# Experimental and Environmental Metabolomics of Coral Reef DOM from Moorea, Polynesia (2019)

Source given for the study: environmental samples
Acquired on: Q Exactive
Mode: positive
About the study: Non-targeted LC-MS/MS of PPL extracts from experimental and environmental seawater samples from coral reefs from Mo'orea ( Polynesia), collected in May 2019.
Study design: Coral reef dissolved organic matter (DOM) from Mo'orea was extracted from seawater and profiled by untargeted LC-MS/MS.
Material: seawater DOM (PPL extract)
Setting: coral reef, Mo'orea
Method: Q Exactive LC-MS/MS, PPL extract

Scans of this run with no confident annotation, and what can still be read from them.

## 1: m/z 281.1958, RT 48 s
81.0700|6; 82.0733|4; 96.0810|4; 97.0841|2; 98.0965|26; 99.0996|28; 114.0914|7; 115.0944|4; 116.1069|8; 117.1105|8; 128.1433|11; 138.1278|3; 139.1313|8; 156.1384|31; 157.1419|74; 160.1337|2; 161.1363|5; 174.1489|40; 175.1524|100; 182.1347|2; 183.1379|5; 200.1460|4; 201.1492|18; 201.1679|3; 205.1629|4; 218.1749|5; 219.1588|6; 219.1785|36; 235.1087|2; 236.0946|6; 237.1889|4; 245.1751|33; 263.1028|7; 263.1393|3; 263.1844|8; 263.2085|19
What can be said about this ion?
Losses from the precursor: 2 H2O to 245.1751. Fragments with one fitting formula: 174.1489 C9H20NO2+, 156.1384 C9H18NO+, 128.1433 C8H18N+, 116.1069 C6H14NO+, 114.0914 C6H12NO+, 98.0965 C6H12N+, 81.0700 C6H9+. No formula scored well. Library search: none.

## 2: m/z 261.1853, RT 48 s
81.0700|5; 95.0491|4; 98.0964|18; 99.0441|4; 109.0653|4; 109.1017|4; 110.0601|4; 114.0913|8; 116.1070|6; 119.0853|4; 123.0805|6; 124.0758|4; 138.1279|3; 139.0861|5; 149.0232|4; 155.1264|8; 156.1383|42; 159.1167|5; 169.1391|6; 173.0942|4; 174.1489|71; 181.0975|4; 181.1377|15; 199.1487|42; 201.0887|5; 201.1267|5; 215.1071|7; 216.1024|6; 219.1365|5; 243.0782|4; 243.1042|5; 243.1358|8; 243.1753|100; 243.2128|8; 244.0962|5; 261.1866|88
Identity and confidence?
Losses from the precursor: H2O to 243.1753. Fragments with one fitting formula: 123.0805 C8H11O+, 98.0964 C6H12N+, 81.0700 C6H9+. No formula scored well. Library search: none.

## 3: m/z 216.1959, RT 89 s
83.0857|4 <C6H11+>; 84.0445|2 <C4H6NO+>; 93.0699|2 <C7H9+>; 95.0492|4 <C6H7O+>; 98.0600|2 <C5H8NO+>; 99.0440|2 <C5H7O2+>; 100.0757|3 <C5H10NO+>; 107.0855|2 <C8H11+>; 111.0803|2 <C7H11O+>; 112.0757|7 <C6H10NO+>; 114.0915|2 <C6H12NO+>; 116.0707|4 <C5H10NO2+>; 116.0876|4; 117.1022|12; 134.0981|10; 134.1175|24 <C6H16NO2+>; 135.0805|3; 139.0753|3; 141.0545|4; 142.0863|2; 142.1228|8 <C8H16NO+>; 152.0706|2; 153.0909|2; 154.1228|12 <C9H16NO+>; 156.1022|2; 156.1384|3 <C9H18NO+>; 158.1177|17 <C8H16NO2+>; 163.0754|2; 170.0813|3; 181.0858|11; 181.1222|2; 198.0764|3; 198.1126|3; 198.1485|8; 199.0959|4; 216.1961|100 <precursor>
Annotation?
Likely formula C12H25NO2 ([M+H]+, ion C12H26NO2+).

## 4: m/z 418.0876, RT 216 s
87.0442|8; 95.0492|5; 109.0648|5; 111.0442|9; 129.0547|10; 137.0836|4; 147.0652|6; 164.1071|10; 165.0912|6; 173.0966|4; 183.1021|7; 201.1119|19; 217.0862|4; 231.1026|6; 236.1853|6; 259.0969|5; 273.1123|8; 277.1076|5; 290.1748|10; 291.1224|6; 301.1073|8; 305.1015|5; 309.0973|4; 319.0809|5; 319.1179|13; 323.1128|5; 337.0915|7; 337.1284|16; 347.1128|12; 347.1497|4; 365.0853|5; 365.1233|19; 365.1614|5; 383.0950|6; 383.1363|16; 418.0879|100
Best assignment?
Fragments with one fitting formula: 165.0912 C10H13O2+, 164.1071 C10H14NO+, 147.0652 C6H11O4+, 129.0547 C6H9O3+, 111.0442 C6H7O2+, 109.0648 C7H9O+, 95.0492 C6H7O+, 87.0442 C4H7O2+. No formula scored well. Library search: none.

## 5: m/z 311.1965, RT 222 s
83.0606|3 <C4H7N2+>; 89.0597|2; 105.0698|2 <C8H9+>; 109.0651|2 <C7H9O+>; 117.0547|3 <C5H9O3+>; 119.0854|2 <C9H11+>; 123.0803|2 <C8H11O+>; 131.0852|2 <C10H11+>; 135.0803|2 <C9H11O+>; 145.1011|2 <C11H13+>; 147.0805|2 <C10H11O+>; 157.1008|2 <C12H13+>; 159.0806|2 <C11H11O+>; 159.1163|2 <C12H15+>; 161.0957|2 <C11H13O+>; 173.0956|2; 177.0906|2 <C11H13O2+>; 187.1113|2 <C13H15O+>; 189.0907|2; 191.1055|2; 197.1286|8 <C10H17N2O2+>; 205.0845|2; 205.1217|2 <C13H17O2+>; 215.1070|2 <C14H15O2+>; 219.1002|2; 229.1216|2 <C15H17O2+>; 247.0944|3; 248.1278|4 <C14H18NO3+>; 265.1524|2; 266.1379|2 <C14H20NO4+>; 275.1295|2; 276.1244|2; 293.1072|2; 293.1472|6; 294.1323|11; 311.1967|100 <precursor>
Which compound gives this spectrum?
Tentative composition C16H27N2O4+. This ion alone may not settle the call.

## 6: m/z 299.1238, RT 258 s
81.0702|11 <C6H9+>; 83.0493|10 <C5H7O+>; 93.0701|10 <C7H9+>; 95.0492|18 <C6H7O+>; 95.0856|11 <C7H11+>; 97.0646|10 <C6H9O+>; 99.0441|12 <C5H7O2+>; 107.0857|11 <C8H11+>; 109.0649|12 <C7H9O+>; 119.0854|10 <C9H11+>; 121.1014|8; 123.0802|10 <C8H11O+>; 125.0597|10 <C7H9O2+>; 133.1013|10 <C10H13+>; 135.0803|9 <C9H11O+>; 145.1015|9 <C11H13+>; 147.0557|9 <C8H7N2O+>; 147.0806|9 <C10H11O+>; 147.1172|9 <C11H15+>; 149.0707|9 <C8H9N2O+>; 149.0963|10 <C10H13O+>; 161.0969|9 <C11H13O+>; 175.0503|63; 175.1114|11 <C12H15O+>; 191.1071|9 <C12H15O2+>; 193.0609|100 <C9H9N2O3+>; 203.1062|12; 211.0718|9 <C9H11N2O4+>; 217.0871|10; 217.1224|11; 235.0964|21; 237.0872|21 <C11H13N2O4+>; 245.1180|9; 263.1298|15; 281.1396|16; 282.1362|15
Which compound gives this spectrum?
[M+H]+ of C13H18N2O6; a weak lead is Cc1ccc(NC(=O)OCCO)cc1NC(=O)OCCO or something close to it. Likely class: Benzene and substituted derivatives.
Possible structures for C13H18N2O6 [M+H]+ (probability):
  Cc1ccc(NC(=O)OCCO)cc1NC(=O)OCCO 0.29
  something else 0.71

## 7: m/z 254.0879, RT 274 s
75.0266|4 <C3H7S+>; 79.0544|1; 81.0701|6 <C6H9+>; 84.0809|3 <C5H10N+>; 88.0214|1 <C3H6NS+>; 88.0756|1 <C4H10NO+>; 98.0965|15 <C6H12N+>; 101.0419|1; 102.0914|7 <C5H12NO+>; 109.0649|1; 115.0576|20 <C6H11S+>; 116.1070|4 <C6H14NO+>; 122.0271|2 <C3H8NO2S+>; 125.0595|1; 130.0685|10 <C6H12NS+>; 142.1591|1; 148.0789|3 <C6H14NOS+>; 149.0959|1; 158.0999|15 <C8H16NS+>; 162.0584|4 <C6H12NO2S+>; 172.1155|2 <C9H18NS+>; 176.1104|5 <C8H18NOS+>; 180.0688|10 <C6H14NO3S+>; 181.0860|1; 191.1075|1; 194.0305|2 <C6H12NO2S2+>; 194.1540|1; 208.1326|1; 218.1265|2; 219.0613|1; 219.1025|1; 236.0773|26 <C9H18NO2S2+>; 236.1304|1; 236.1676|1; 237.1113|1; 254.0881|100 <precursor>
Which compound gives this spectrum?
Tentative composition C9H20NO3S2+.

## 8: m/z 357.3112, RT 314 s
85.0649|3; 98.0965|3; 114.0915|3; 116.1070|4 <C6H14NO+>; 144.1020|4 <C7H14NO2+>; 158.1177|20 <C8H16NO2+>; 228.1596|100 <C12H22NO3+>; 322.1356|2; 357.3115|78 <precursor>
Best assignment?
Tentative composition C20H41N2O3+.

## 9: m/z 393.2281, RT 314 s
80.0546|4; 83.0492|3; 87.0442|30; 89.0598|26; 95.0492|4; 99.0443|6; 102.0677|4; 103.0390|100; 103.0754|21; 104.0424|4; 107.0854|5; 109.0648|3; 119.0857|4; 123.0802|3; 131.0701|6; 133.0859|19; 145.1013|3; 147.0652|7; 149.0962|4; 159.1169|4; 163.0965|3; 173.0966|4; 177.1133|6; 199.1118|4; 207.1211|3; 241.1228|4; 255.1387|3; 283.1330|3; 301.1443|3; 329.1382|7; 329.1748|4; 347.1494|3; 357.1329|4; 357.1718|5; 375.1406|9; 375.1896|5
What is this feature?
Fragments with one fitting formula: 147.0652 C6H11O4+, 133.0859 C6H13O3+, 131.0701 C6H11O3+, 107.0854 C8H11+, 103.0754 C5H11O2+, 103.0390 C4H7O3+, 99.0443 C5H7O2+, 89.0598 C4H9O2+, 87.0442 C4H7O2+. Possible markers: 133.0859 (polyethylene glycol unit), 89.0598 (polyethylene glycol unit). Formula candidates: C22H33O6+ (77% of fragment height). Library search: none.

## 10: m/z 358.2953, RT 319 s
79.0544|5 <C6H7+>; 81.0702|7 <C6H9+>; 85.0649|43 <C5H9O+>; 93.0699|7 <C7H9+>; 95.0857|9 <C7H11+>; 97.1012|6 <C7H13+>; 99.0441|5 <C5H7O2+>; 107.0856|26 <C8H11+>; 109.0648|23 <C7H9O+>; 119.0857|6 <C9H11+>; 121.1012|19; 123.0806|9 <C8H11O+>; 125.0962|13 <C8H13O+>; 131.0857|12 <C10H11+>; 139.1117|6 <C9H15O+>; 149.0962|22 <C10H13O+>; 167.1068|62 <C10H15O2+>; 174.1854|100 <C10H24NO+>; 217.1224|6; 229.1630|6; 231.1380|7; 249.1119|7; 259.1336|9; 259.1690|7; 277.1075|7; 277.1436|19; 277.1797|7; 287.1279|6; 295.1226|7; 295.1539|7; 305.1383|19; 305.1749|11; 323.1127|13; 323.1494|25; 341.1595|12; 358.2978|25 <precursor>
What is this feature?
Tentative composition C20H40NO4+. The call may need more than this one scan.

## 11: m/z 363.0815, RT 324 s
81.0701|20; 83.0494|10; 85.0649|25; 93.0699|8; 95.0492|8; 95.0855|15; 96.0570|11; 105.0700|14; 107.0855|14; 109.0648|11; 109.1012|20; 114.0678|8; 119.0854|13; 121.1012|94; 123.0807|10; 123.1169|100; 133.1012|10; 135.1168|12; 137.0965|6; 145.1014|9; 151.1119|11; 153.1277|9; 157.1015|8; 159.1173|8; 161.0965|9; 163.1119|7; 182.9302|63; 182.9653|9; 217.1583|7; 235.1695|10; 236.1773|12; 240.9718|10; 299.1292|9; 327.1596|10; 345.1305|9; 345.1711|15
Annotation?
Fragments with one fitting formula: 159.1173 C12H15+, 157.1015 C12H13+, 153.1277 C10H17O+, 151.1119 C10H15O+, 145.1014 C11H13+, 137.0965 C9H13O+, 135.1168 C10H15+, 133.1012 C10H13+, 123.1169 C9H15+, 123.0807 C8H11O+, 119.0854 C9H11+, 109.1012 C8H13+, 109.0648 C7H9O+, 107.0855 C8H11+, 105.0700 C8H9+, 95.0855 C7H11+, 95.0492 C6H7O+, 93.0699 C7H9+, 85.0649 C5H9O+, 83.0494 C5H7O+, 81.0701 C6H9+. No formula scored well. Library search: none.

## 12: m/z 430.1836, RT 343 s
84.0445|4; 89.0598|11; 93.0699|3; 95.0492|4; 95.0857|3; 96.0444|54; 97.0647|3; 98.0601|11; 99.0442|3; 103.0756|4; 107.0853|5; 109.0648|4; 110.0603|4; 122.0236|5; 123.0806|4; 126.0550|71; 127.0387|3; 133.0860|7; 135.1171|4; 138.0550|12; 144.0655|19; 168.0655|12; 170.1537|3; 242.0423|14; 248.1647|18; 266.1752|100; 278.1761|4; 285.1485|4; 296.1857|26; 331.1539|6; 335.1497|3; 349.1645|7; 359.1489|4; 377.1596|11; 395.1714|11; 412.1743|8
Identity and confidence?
Formula candidates: C21H29NNaO7+ (97% of fragment height). The first would be C21H29NO7 as [M+Na]+. If C21H29NNaO7+: fragment formulas: 412.1743 C21H27NNaO6+, 377.1596 C20H25O7+, 359.1489 C20H23O6+, 349.1645 C19H25O6+, 331.1539 C19H23O5+, 296.1857 C16H26NO4+, 278.1761 C16H24NO3+, 266.1752 C15H24NO3+, 248.1647 C15H22NO2+, 242.0423 C11H9NNaO4+, 168.0655 C8H10NO3+, 144.0655 C6H10NO3+, 138.0550 C7H8NO2+, 133.0860 C6H13O3+, 126.0550 C6H8NO2+, 122.0236 C6H4NO2+, 109.0648 C7H9O+, 107.0853 C8H11+, 98.0601 C5H8NO+, 96.0444 C5H6NO+, 89.0598 C4H9O2+, 84.0445 C4H6NO+. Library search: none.

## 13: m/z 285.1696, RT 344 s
81.0701|18 <C6H9+>; 83.0493|13 <C5H7O+>; 93.0699|29 <C7H9+>; 95.0856|19 <C7H11+>; 105.0698|13 <C8H9+>; 107.0855|27 <C8H11+>; 109.0648|23 <C7H9O+>; 113.0597|12 <C6H9O2+>; 119.0856|26 <C9H11+>; 121.1012|41; 123.0805|23 <C8H11O+>; 133.1012|19 <C10H13+>; 135.1169|14 <C10H15+>; 137.0962|16 <C9H13O+>; 139.0754|31 <C8H11O2+>; 145.1012|27 <C11H13+>; 147.1168|20 <C11H15+>; 149.0962|18 <C10H13O+>; 156.1384|100; 159.1169|13 <C12H15+>; 163.1118|24 <C11H15O+>; 165.0910|40 <C10H13O2+>; 170.1903|45; 173.1327|17 <C13H17+>; 175.1483|18 <C13H19+>; 181.1222|86 <C11H17O2+>; 183.1017|19 <C10H15O3+>; 195.1378|24 <C12H19O2+>; 203.1431|57 <C14H19O+>; 209.1172|13 <C12H17O3+>; 211.0964|38 <C11H15O4+>; 221.1537|43 <C14H21O2+>; 227.1276|17 <C12H19O4+>; 231.1381|45 <C15H19O2+>; 249.1488|51 <C15H21O3+>; 267.1642|21
Annotation?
Likely formula C15H24O5 ([M+H]+, ion C15H25O5+).

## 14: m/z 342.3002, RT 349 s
81.0700|2; 105.0700|2; 107.0855|100 <C8H11+>; 123.0805|4; 123.1168|5 <C9H15+>; 125.0598|4 <C7H9O2+>; 133.0649|3; 133.1014|3; 151.0755|12 <C9H11O2+>; 151.1118|19 <C10H15O+>; 169.0860|4 <C9H13O3+>; 169.1224|10 <C10H17O2+>; 174.1854|27 <C10H24NO+>; 243.1381|2; 261.1482|3; 279.1556|2; 289.1440|4; 307.1182|2; 307.1543|7; 325.1644|4; 342.3024|6 <precursor>
Identity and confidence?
Tentative composition C20H40NO3+. The call may need more than this one scan.

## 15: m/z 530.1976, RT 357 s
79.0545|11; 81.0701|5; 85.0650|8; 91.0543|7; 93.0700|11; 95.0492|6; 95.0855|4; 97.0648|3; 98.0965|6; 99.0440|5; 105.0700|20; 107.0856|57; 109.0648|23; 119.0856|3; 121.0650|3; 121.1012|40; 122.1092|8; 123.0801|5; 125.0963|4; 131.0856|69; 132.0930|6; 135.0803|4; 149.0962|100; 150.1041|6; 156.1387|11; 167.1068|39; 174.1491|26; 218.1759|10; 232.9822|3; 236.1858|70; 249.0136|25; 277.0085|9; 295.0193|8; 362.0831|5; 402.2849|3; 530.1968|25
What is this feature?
Fragments with one fitting formula: 174.1491 C9H20NO2+, 167.1068 C10H15O2+, 156.1387 C9H18NO+, 149.0962 C10H13O+, 131.0856 C10H11+, 109.0648 C7H9O+, 107.0856 C8H11+, 105.0700 C8H9+, 99.0440 C5H7O2+, 98.0965 C6H12N+, 95.0492 C6H7O+, 93.0700 C7H9+, 91.0543 C7H7+, 85.0650 C5H9O+, 79.0545 C6H7+. Formula candidates: C22H32N3O12+ (100% of fragment height). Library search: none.
